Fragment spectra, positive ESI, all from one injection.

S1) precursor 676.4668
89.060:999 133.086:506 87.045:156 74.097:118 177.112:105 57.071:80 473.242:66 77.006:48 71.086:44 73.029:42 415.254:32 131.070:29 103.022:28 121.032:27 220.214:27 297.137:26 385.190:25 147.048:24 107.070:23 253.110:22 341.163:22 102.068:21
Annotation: Low-mass fragments fit 133.086 C6H13O3+, 89.060 C4H9O2+, 87.045 C4H7O2+, 74.097 C4H12N+. Possible markers: 133.086 (polyethylene glycol unit), 89.060 (polyethylene glycol unit). Eluted at 8.8 min.

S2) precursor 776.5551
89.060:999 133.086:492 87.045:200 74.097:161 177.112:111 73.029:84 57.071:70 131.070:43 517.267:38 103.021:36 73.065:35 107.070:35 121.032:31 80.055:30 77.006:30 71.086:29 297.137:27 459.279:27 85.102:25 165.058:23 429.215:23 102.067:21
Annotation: Low-mass fragments fit 133.086 C6H13O3+, 89.060 C4H9O2+, 87.045 C4H7O2+, 74.097 C4H12N+, 73.029 C3H5O2+, 57.071 C4H9+. Possible markers: 133.086 (polyethylene glycol unit), 89.060 (polyethylene glycol unit). Eluted at 8.8 min.

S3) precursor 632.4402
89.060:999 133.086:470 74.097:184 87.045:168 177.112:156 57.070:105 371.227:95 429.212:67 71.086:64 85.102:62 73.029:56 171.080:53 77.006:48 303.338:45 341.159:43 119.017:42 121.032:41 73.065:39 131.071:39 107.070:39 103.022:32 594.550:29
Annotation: Low-mass fragments fit 133.086 C6H13O3+, 89.060 C4H9O2+, 87.045 C4H7O2+, 85.102 C6H13+, 74.097 C4H12N+, 73.029 C3H5O2+, 71.086 C5H11+, 57.070 C4H9+. Possible markers: 133.086 (polyethylene glycol unit), 89.060 (polyethylene glycol unit). Eluted at 8.9 min.

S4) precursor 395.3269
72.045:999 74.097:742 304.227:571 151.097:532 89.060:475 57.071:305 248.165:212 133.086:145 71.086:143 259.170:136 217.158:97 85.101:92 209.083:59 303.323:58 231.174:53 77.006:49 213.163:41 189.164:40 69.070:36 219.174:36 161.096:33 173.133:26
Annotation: Ion formula probably C23H43N2O3+. Eluted at 8.9 min.
Annotated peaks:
  m/z 57.071 C4H9+
  m/z 71.086 C5H11+
  m/z 72.045 C3H6NO+
  m/z 74.097 C4H12N+
  m/z 85.101 C6H13+

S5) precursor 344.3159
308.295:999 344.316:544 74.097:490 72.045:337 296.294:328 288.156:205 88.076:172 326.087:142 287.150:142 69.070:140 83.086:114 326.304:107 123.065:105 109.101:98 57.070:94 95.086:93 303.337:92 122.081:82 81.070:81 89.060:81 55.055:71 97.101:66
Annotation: C20H42NO3+; most likely C20H41NO3 as [M+H]+. No structure assigned. Eluted at 8.9 min.

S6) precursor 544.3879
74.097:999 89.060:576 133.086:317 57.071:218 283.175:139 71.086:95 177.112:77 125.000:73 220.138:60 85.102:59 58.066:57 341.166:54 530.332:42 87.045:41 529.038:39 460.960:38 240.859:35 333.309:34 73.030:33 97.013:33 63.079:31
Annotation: Low-mass fragments fit 133.086 C6H13O3+, 89.060 C4H9O2+, 85.102 C6H13+, 74.097 C4H12N+, 71.086 C5H11+, 58.066 C3H8N+, 57.071 C4H9+. Possible markers: 133.086 (polyethylene glycol unit), 89.060 (polyethylene glycol unit). Eluted at 8.9 min.

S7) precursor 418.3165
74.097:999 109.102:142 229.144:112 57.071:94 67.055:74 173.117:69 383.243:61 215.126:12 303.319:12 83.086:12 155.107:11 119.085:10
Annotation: Ion formula probably C22H44NO6+. Eluted at 9.0 min.
Annotated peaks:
  m/z 57.071 C4H9+
  m/z 67.055 C5H7+
  m/z 74.097 C4H12N+
  m/z 109.102 C8H13+
  m/z 173.117 C9H17O3+
  m/z 229.144 C12H21O4+

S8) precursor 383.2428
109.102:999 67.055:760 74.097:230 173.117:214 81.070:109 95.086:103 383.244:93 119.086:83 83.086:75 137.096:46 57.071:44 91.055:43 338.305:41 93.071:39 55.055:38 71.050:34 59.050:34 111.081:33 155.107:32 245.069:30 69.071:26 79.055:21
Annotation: Ion formula probably C21H35O6+. This spectrum alone may not be enough to confirm it. Eluted at 9.0 min.
Annotated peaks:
  m/z 57.071 C4H9+
  m/z 67.055 C5H7+
  m/z 81.070 C6H9+
  m/z 83.086 C6H11+
  m/z 91.055 C7H7+
  m/z 95.086 C7H11+
  m/z 109.102 C8H13+
  m/z 119.086 C9H11+
  m/z 137.096 C9H13O+
  m/z 173.117 C9H17O3+
  m/z 383.244 C21H35O6+ (precursor)

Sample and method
MS platform: Q Exactive HF
Preparation in this study: Culture supernatant extracted by solid phase extraction (PPL); untargeted LC-MS/MS on Q Exactive HF.
Extract: solid phase extraction (PPL)
Run type: medium control
Data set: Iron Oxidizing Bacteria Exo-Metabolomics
